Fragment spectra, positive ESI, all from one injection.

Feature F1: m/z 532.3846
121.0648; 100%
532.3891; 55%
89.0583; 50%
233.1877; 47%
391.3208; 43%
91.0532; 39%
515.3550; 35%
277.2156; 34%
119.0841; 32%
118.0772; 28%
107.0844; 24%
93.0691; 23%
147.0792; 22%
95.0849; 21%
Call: Mass differences fit NH3 to 515.3550. Low-mass fragments fit 89.0583 C4H9O2+. Often a marker: 89.0583 (polyethylene glycol unit); isomers are possible. Elutes at 3.1 min.

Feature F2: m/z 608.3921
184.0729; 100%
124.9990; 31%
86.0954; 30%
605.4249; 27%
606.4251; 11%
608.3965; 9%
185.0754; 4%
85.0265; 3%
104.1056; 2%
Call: A weak lead: PC 22:1;O, C30H58NO9P, [M+H]+. Confidence 0.63. Elutes at 3.3 min.
Peaks: 86.0954 = C5H12N+

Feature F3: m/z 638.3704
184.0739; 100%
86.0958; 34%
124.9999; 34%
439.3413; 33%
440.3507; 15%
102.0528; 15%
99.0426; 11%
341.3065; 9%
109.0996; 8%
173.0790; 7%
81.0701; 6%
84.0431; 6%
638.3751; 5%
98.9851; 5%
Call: A weak lead: PS 24:1;O, C30H56NO11P, [M+H]+. Confidence 0.63. Elutes at 3.4 min.
Peaks: 439.3413 = C26H47O5+ | 173.0790 = C8H13O4+ | 109.0996 = C8H13+ | 102.0528 = C4H8NO2+ | 99.0426 = C5H7O2+ | 98.9851 = H4O4P+ | 86.0958 = C5H12N+ | 84.0431 = C4H6NO+ | 81.0701 = C6H9+

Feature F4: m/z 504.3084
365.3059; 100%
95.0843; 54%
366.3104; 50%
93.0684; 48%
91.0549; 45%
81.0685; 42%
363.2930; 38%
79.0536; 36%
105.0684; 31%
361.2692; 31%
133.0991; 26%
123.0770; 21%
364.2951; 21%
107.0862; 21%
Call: Likely the lipid LPE 20:3 (C25H46NO7P, [M+H]+). This scan alone may not settle the call. Confidence 0.72. Elutes at 3.0 min.
Peaks: 365.3059 = C23H41O3+ | 364.2951 = C19H43NO3P+ | 361.2692 = C23H37O3+ | 133.0991 = C10H13+ | 107.0862 = C8H11+ | 105.0684 = C8H9+ | 95.0843 = C7H11+ | 93.0684 = C7H9+ | 91.0549 = C7H7+ | 81.0685 = C6H9+ | 79.0536 = C6H7+

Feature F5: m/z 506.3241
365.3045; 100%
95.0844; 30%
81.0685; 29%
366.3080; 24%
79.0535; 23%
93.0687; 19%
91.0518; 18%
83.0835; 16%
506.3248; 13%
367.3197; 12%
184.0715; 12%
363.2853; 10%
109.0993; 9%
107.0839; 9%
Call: Best ion formula, uncertain: C25H49NO7P+. Class: Glycerophospholipids. Confidence 0.63. Elutes at 3.0 min.
Peaks: 506.3248 = C25H49NO7P+ precursor | 367.3197 = C23H43O3+ | 365.3045 = C23H41O3+ | 363.2853 = C23H39O3+ | 109.0993 = C8H13+ | 107.0839 = C8H11+ | 95.0844 = C7H11+ | 93.0687 = C7H9+ | 83.0835 = C6H11+ | 81.0685 = C6H9+ | 79.0535 = C6H7+

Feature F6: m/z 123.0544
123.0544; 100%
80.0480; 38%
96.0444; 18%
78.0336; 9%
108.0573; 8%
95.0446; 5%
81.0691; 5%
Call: Likely Nicotinamide, NC(=O)c1cccnc1 (C6H6N2O, [M+H]+). Class: Pyridines and derivatives. Confidence 0.87. Elutes at 3.3 min.
Ranked candidates for C6H6N2O [M+H]+: Nicotinamide, NC(=O)c1cccnc1: 0.87 | something else: 0.13
Peaks: 123.0544 = C6H7N2O+ precursor | 96.0444 = C5H6NO+ loss of HCN | 80.0480 = C5H6N+ loss of HNCO | 78.0336 = C5H4N+ loss of CH3NO

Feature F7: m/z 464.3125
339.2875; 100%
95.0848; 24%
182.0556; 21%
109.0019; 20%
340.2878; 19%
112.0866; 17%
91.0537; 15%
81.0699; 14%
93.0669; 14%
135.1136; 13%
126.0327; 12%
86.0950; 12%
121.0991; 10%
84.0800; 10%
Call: Best ion formula, uncertain: C23H47NO6P+. This scan alone may not settle the call. Confidence 0.84. Elutes at 3.0 min.
Peaks: 339.2875 = C21H39O3+ | 182.0556 = C5H13NO4P+ | 121.0991 = C9H13+ | 95.0848 = C7H11+ | 91.0537 = C7H7+ | 86.0950 = C5H12N+ | 84.0800 = C5H10N+ | 81.0699 = C6H9+

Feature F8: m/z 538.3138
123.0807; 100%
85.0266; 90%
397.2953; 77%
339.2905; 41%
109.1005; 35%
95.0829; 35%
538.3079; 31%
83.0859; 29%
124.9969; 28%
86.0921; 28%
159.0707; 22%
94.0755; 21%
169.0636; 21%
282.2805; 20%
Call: Best ion formula, uncertain: C25H49NO9P+. This scan alone may not settle the call. Confidence 0.80. Elutes at 3.1 min.
Peaks: 538.3079 = C25H49NO9P+ precursor | 397.2953 = C23H41O5+ | 169.0636 = C12H9O+ | 123.0807 = C8H11O+ | 109.1005 = C8H13+ | 85.0266 = C4H5O2+ | 83.0859 = C6H11+

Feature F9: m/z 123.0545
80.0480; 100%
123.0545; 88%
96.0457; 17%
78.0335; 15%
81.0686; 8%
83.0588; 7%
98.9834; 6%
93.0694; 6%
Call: Likely Nicotinamide, NC(=O)c1cccnc1 (C6H6N2O, [M+H]+). Class: Pyridines and derivatives. Confidence 0.88. Elutes at 3.3 min.
Ranked candidates for C6H6N2O [M+H]+: Nicotinamide, NC(=O)c1cccnc1: 0.88 | something else: 0.12
Peaks: 123.0545 = C6H7N2O+ precursor | 80.0480 = C5H6N+ loss of HNCO | 78.0335 = C5H4N+ loss of CH3NO

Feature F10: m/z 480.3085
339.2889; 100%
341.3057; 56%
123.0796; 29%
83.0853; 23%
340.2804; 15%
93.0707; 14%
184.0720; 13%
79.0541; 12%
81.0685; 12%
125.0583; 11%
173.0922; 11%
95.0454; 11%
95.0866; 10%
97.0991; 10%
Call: Best ion formula, uncertain: C23H47NO7P+. Class: Glycerophospholipids. Confidence 0.65. Elutes at 3.2 min.
Peaks: 341.3057 = C21H41O3+ | 340.2804 = C20H38NO3+ | 339.2889 = C21H39O3+ | 125.0583 = C7H9O2+ | 123.0796 = C8H11O+ | 97.0991 = C7H13+ | 93.0707 = C7H9+ | 83.0853 = C6H11+ | 81.0685 = C6H9+ | 79.0541 = C6H7+

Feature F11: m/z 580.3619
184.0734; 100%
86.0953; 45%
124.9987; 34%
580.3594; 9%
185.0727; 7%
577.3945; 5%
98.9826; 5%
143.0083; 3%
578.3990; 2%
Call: Likely formula C28H54NO9P ([M+H]+, ion C28H55NO9P+). Class: Glycerophospholipids. Confidence 0.92. Elutes at 3.0 min.
Peaks: 580.3594 = C28H55NO9P+ precursor | 98.9826 = H4O4P+ | 86.0953 = C5H12N+

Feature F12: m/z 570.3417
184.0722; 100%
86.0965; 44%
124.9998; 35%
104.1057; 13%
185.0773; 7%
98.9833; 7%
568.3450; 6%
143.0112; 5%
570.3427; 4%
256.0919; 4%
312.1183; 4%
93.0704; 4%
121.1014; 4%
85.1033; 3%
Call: Low-mass fragments fit 104.1057 C5H14NO+, 86.0965 C5H12N+. Formula candidates: C31H49NNaO7+, score 0.12. Elutes at 2.9 min.

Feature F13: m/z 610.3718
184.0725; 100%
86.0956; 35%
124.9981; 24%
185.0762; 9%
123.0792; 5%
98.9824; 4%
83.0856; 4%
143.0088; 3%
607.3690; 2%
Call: A weak lead: PC 21:1;O2, C29H56NO10P, [M+H]+. Confidence 0.93. Elutes at 3.1 min.
Peaks: 123.0792 = C8H11O+ | 86.0956 = C5H12N+

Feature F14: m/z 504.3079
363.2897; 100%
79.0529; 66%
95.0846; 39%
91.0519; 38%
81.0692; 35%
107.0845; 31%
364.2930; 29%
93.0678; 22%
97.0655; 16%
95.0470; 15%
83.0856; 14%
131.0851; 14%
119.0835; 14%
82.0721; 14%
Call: Best ion formula, uncertain: C25H47NO7P+. Class: Glycerophospholipids. Confidence 0.58. Elutes at 3.0 min.
Peaks: 363.2897 = C23H39O3+ | 131.0851 = C10H11+ | 119.0835 = C9H11+ | 107.0845 = C8H11+ | 97.0655 = C6H9O+ | 95.0846 = C7H11+ | 95.0470 = C6H7O+ | 93.0678 = C7H9+ | 83.0856 = C6H11+ | 81.0692 = C6H9+ | 79.0529 = C6H7+

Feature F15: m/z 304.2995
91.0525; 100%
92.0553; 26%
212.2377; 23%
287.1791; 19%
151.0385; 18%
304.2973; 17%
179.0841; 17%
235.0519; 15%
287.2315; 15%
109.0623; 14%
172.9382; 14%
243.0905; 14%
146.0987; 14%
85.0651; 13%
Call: Best ion formula, uncertain: C21H38N+. Some main peaks are unassigned, so the spectrum may be mixed. Elutes at 3.0 min.

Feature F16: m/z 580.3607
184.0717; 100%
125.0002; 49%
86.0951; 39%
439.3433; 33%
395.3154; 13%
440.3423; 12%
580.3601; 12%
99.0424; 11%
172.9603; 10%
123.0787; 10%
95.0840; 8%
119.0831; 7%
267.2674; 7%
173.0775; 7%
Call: Best ion formula, uncertain: C28H55NO9P+. Class: Glycerophospholipids. Confidence 0.65. Elutes at 3.4 min.
Peaks: 580.3601 = C28H55NO9P+ precursor | 439.3433 = C26H47O5+ | 395.3154 = C24H43O4+ | 267.2674 = C18H35O+ | 123.0787 = C8H11O+ | 99.0424 = C5H7O2+ | 95.0840 = C7H11+ | 86.0951 = C5H12N+

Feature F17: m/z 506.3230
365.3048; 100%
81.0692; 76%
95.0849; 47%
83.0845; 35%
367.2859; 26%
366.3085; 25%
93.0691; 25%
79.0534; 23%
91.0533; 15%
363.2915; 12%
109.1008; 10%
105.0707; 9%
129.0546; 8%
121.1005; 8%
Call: Best ion formula, uncertain: C25H49NO7P+. Confidence 0.83. Elutes at 3.1 min.
Peaks: 367.2859 = C22H39O4+ | 365.3048 = C23H41O3+ | 129.0546 = C6H9O3+ | 121.1005 = C9H13+ | 109.1008 = C8H13+ | 105.0707 = C8H9+ | 95.0849 = C7H11+ | 93.0691 = C7H9+ | 91.0533 = C7H7+ | 83.0845 = C6H11+ | 81.0692 = C6H9+ | 79.0534 = C6H7+

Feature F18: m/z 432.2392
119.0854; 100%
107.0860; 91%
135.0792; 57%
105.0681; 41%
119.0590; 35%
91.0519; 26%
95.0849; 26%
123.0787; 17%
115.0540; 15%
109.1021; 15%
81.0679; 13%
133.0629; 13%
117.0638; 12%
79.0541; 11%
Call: The ion is C24H34NO6+. This scan alone may not settle the call. Confidence 0.95. Elutes at 2.8 min.
Peaks: 135.0792 = C9H11O+ | 133.0629 = C9H9O+ | 123.0787 = C8H11O+ | 119.0854 = C9H11+ | 115.0540 = C9H7+ | 109.1021 = C8H13+ | 107.0860 = C8H11+ | 105.0681 = C8H9+ | 95.0849 = C7H11+ | 81.0679 = C6H9+ | 79.0541 = C6H7+

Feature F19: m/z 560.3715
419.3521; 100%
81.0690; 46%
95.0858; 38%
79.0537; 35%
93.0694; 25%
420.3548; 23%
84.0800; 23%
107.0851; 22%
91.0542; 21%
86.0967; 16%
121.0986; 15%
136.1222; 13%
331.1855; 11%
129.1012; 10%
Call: Best ion formula, uncertain: C29H55NO7P+. Confidence 0.65. Elutes at 3.5 min.
Peaks: 419.3521 = C27H47O3+ | 331.1855 = C13H32O7P+ | 107.0851 = C8H11+ | 95.0858 = C7H11+ | 93.0694 = C7H9+ | 91.0542 = C7H7+ | 86.0967 = C5H12N+ | 84.0800 = C5H10N+ | 81.0690 = C6H9+ | 79.0537 = C6H7+

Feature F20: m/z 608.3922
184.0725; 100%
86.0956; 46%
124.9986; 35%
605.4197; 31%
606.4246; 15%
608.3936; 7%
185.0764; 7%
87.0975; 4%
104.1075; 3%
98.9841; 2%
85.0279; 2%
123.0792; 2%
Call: A weak lead: PC 22:1;O, C30H58NO9P, [M+H]+. Confidence 0.63. Elutes at 3.3 min.
Peaks: 608.3936 = C30H59NO9P+ precursor | 86.0956 = C5H12N+

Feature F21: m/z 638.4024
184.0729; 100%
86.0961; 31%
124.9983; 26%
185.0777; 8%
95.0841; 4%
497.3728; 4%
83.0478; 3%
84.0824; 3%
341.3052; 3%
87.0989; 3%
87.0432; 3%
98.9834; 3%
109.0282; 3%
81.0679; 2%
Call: A weak lead: PC 23:1;O2, C31H60NO10P, [M+H]+. Confidence 0.61. Elutes at 3.3 min.
Peaks: 86.0961 = C5H12N+

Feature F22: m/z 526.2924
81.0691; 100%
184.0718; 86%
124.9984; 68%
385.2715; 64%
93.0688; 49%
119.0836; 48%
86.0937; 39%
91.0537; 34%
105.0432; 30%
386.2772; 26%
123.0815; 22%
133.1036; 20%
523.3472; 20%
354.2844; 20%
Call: The ion is C27H45NO7P+. Class: Glycerophospholipids. This scan alone may not settle the call. Confidence 0.97. Elutes at 2.9 min.
Peaks: 385.2715 = C25H37O3+ | 119.0836 = C9H11+ | 93.0688 = C7H9+ | 91.0537 = C7H7+ | 81.0691 = C6H9+

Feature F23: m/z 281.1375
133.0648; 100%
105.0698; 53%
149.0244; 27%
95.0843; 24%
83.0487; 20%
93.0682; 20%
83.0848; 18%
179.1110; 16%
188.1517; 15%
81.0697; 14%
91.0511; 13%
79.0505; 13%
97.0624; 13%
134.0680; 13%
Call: Low-mass fragments fit 105.0698 C8H9+, 83.0848 C6H11+, 81.0697 C6H9+. Elutes at 3.0 min.

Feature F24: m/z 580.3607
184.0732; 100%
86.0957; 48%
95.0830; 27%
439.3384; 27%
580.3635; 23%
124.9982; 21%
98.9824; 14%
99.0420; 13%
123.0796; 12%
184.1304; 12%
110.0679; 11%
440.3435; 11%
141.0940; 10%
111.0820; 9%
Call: Best ion formula, uncertain: C28H55NO9P+. Class: Glycerophospholipids. Confidence 0.61. Elutes at 3.4 min.
Peaks: 580.3635 = C28H55NO9P+ precursor | 439.3384 = C26H47O5+ | 184.1304 = C10H18NO2+ | 123.0796 = C8H11O+ | 99.0420 = C5H7O2+ | 98.9824 = H4O4P+ | 86.0957 = C5H12N+

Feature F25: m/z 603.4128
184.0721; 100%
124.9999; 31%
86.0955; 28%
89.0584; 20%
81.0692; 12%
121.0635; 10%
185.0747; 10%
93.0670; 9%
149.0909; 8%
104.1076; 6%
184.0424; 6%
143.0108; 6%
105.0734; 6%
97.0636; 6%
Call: Low-mass fragments fit 104.1076 C5H14NO+, 89.0584 C4H9O2+, 86.0955 C5H12N+. Often a marker: 89.0584 (polyethylene glycol unit); isomers are possible. Elutes at 3.1 min.

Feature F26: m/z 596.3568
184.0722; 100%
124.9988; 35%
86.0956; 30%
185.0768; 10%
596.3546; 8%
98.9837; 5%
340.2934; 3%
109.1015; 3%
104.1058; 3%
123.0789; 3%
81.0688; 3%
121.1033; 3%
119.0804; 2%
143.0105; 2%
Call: Likely the lipid PC 20:1;O2 (C28H54NO10P, [M+H]+). Confidence 0.75. Elutes at 3.1 min.
Peaks: 596.3546 = C28H55NO10P+ precursor | 98.9837 = H4O4P+ | 86.0956 = C5H12N+

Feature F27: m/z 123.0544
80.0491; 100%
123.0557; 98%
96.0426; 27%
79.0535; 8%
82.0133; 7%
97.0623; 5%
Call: Tentatively Nicotinamide, NC(=O)c1cccnc1 (C6H6N2O, [M+H]+). Confidence 0.56. Elutes at 3.2 min.
Ranked candidates: Nicotinamide, NC(=O)c1cccnc1 as [M+H]+: 0.56 | Isonicotinamide, NC(=O)c1ccncc1 as [M+H]+: 0.10 | pyridin-1-ium-1-carboxamide, NC(=O)[n+]1ccccc1 as [M]+: 0.03 | something else: 0.31
Peaks: 123.0557 = C6H7N2O+ precursor | 96.0426 = C5H6NO+ loss of HCN | 80.0491 = C5H6N+ loss of HNCO

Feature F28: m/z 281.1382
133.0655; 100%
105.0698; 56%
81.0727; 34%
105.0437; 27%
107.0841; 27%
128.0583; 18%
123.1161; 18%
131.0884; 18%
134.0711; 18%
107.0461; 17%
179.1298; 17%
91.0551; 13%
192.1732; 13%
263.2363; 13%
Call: Best ion formula, uncertain: C15H21O5+. Confidence 0.82. Elutes at 2.9 min.
Peaks: 133.0655 = C9H9O+ | 123.1161 = C9H15+ | 107.0841 = C8H11+ | 105.0698 = C8H9+ | 91.0551 = C7H7+

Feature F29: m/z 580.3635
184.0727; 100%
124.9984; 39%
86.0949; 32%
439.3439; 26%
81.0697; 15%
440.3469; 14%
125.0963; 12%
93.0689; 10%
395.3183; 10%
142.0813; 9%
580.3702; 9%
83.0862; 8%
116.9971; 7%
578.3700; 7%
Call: Best ion formula, uncertain: C28H55NO9P+. Confidence 0.58. Elutes at 3.4 min.
Peaks: 440.3469 = C22H51NO5P+ | 125.0963 = C8H13O+ | 93.0689 = C7H9+ | 86.0949 = C5H12N+ | 83.0862 = C6H11+ | 81.0697 = C6H9+

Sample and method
Organisms in the study include: Mus musculus, Trypanosoma cruzi
MS platform: maXis
Dataset: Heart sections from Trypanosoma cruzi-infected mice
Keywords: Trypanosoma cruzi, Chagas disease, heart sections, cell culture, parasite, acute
